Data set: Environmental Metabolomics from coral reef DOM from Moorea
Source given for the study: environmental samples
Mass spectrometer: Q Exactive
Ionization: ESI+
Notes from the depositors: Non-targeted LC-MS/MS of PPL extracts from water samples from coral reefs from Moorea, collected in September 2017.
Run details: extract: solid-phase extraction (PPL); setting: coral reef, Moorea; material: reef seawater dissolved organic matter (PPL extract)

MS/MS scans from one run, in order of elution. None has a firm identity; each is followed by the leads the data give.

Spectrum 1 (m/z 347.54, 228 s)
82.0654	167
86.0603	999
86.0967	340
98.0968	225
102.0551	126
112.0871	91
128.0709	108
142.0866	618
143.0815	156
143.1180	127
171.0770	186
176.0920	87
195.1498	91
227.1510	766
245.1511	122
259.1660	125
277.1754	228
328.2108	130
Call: Small ions: 143.1180 C7H15N2O+, 143.0815 C6H11N2O2+, 142.0866 C7H12NO2+, 128.0709 C6H10NO2+, 112.0871 C5H10N3+, 102.0551 C4H8NO2+, 98.0968 C6H12N+, 86.0967 C5H12N+, 86.0603 C4H8NO+, 82.0654 C5H8N+. No formula scored well. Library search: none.

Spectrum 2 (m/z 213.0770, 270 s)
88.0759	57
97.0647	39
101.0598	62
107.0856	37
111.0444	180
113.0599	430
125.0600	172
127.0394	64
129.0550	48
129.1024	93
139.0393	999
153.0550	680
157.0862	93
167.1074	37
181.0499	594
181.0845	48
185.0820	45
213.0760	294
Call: Small ions: 157.0862 C8H13O3+, 153.0550 C8H9O3+, 139.0393 C7H7O3+, 127.0394 C6H7O3+, 125.0600 C7H9O2+, 113.0599 C6H9O2+, 111.0444 C6H7O2+, 101.0598 C5H9O2+. No formula scored well. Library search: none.

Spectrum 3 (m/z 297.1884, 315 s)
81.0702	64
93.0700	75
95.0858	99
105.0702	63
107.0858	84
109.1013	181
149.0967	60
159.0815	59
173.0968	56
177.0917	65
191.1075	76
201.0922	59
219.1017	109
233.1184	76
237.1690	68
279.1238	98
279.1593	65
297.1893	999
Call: Small ions: 149.0967 C10H13O+, 109.1013 C8H13+, 107.0858 C8H11+, 105.0702 C8H9+, 95.0858 C7H11+, 93.0700 C7H9+, 81.0702 C6H9+. No formula scored well. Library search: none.

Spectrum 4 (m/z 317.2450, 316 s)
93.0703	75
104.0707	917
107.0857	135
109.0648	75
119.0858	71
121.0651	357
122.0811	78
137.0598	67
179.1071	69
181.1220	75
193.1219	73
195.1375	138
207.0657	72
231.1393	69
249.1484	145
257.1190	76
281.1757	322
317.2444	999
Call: Small ions: 122.0811 C4H12NO3+, 109.0648 C7H9O+, 107.0857 C8H11+, 104.0707 C4H10NO2+, 93.0703 C7H9+. No formula scored well. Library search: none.

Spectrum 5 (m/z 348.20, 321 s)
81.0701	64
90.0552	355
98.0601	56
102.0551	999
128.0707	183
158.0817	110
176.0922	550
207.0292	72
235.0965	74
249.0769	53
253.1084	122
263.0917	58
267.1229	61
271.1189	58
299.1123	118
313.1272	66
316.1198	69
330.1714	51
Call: Small ions: 128.0707 C6H10NO2+, 102.0551 C4H8NO2+, 98.0601 C5H8NO+, 90.0552 C3H8NO2+, 81.0701 C6H9+. No formula scored well. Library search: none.

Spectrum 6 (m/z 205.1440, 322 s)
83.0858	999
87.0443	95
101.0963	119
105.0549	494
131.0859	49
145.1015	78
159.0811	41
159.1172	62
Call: Small ions: 105.0549 C4H9O3+, 101.0963 C6H13O+, 87.0443 C4H7O2+, 83.0858 C6H11+. No formula scored well. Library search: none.

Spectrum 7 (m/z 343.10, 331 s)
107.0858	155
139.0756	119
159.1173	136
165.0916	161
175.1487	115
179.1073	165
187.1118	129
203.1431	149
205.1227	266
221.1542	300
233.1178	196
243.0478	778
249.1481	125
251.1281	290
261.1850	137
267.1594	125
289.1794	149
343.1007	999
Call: Small ions: 165.0916 C10H13O2+, 159.1173 C12H15+, 107.0858 C8H11+. No formula scored well. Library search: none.

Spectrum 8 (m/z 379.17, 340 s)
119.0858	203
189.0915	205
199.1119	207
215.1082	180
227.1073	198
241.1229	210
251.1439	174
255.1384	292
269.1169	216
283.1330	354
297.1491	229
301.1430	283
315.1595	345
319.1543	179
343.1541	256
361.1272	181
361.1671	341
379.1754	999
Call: Small ions: 119.0858 C9H11+. No formula scored well. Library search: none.

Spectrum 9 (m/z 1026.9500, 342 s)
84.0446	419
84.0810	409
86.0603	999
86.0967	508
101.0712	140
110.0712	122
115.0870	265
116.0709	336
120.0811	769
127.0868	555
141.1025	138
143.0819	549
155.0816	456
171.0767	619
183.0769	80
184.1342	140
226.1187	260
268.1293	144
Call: Small ions: 171.0767 C7H11N2O3+, 155.0816 C7H11N2O2+, 143.0819 C6H11N2O2+, 141.1025 C7H13N2O+, 127.0868 C6H11N2O+, 120.0811 C8H10N+, 116.0709 C5H10NO2+, 115.0870 C5H11N2O+, 110.0712 C5H8N3+, 101.0712 C4H9N2O+, 86.0967 C5H12N+, 86.0603 C4H8NO+, 84.0810 C5H10N+, 84.0446 C4H6NO+. No formula scored well. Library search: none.

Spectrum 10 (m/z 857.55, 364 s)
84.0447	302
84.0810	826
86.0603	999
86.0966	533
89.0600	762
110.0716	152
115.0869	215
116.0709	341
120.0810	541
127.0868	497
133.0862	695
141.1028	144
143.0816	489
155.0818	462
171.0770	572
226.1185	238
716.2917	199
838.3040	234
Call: Small ions: 171.0770 C7H11N2O3+, 155.0818 C7H11N2O2+, 143.0816 C6H11N2O2+, 141.1028 C7H13N2O+, 133.0862 C6H13O3+, 127.0868 C6H11N2O+, 120.0810 C8H10N+, 116.0709 C5H10NO2+, 115.0869 C5H11N2O+, 110.0716 C5H8N3+, 89.0600 C4H9O2+, 86.0966 C5H12N+, 86.0603 C4H8NO+, 84.0810 C5H10N+, 84.0447 C4H6NO+. No formula scored well. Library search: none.

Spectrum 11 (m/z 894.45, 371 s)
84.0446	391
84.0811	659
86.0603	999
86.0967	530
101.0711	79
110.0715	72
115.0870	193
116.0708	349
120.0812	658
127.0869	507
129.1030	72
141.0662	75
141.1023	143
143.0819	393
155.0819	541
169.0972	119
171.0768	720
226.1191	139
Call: Small ions: 171.0768 C7H11N2O3+, 155.0819 C7H11N2O2+, 143.0819 C6H11N2O2+, 141.1023 C7H13N2O+, 141.0662 C6H9N2O2+, 129.1030 C6H13N2O+, 127.0869 C6H11N2O+, 120.0812 C8H10N+, 116.0708 C5H10NO2+, 115.0870 C5H11N2O+, 110.0715 C5H8N3+, 101.0711 C4H9N2O+, 86.0967 C5H12N+, 86.0603 C4H8NO+, 84.0811 C5H10N+, 84.0446 C4H6NO+. No formula scored well. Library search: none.

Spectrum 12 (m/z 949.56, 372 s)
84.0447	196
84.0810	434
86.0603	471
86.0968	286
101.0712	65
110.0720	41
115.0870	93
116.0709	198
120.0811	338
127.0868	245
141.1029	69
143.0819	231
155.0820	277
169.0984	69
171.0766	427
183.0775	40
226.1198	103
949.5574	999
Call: Small ions: 171.0766 C7H11N2O3+, 155.0820 C7H11N2O2+, 143.0819 C6H11N2O2+, 141.1029 C7H13N2O+, 127.0868 C6H11N2O+, 120.0811 C8H10N+, 116.0709 C5H10NO2+, 115.0870 C5H11N2O+, 101.0712 C4H9N2O+, 86.0968 C5H12N+, 86.0603 C4H8NO+, 84.0810 C5H10N+, 84.0447 C4H6NO+. No formula scored well. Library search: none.

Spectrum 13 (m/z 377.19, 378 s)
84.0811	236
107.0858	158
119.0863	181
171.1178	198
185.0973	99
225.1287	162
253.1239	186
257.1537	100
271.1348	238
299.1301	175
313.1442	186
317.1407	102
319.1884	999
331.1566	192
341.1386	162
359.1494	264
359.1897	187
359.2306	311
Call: Small ions: 171.1178 C13H15+, 119.0863 C9H11+, 107.0858 C8H11+, 84.0811 C5H10N+. No formula scored well. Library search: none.

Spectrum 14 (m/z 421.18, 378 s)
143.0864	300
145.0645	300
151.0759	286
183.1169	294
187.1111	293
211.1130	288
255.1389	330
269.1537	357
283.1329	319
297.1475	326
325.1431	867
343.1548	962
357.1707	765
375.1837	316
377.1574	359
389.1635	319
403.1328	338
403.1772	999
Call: Small ions: 151.0759 C9H11O2+, 143.0864 C11H11+. No formula scored well. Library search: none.

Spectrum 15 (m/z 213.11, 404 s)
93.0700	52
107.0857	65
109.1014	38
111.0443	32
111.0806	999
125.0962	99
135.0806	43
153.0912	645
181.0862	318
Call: No formula scored well. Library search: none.
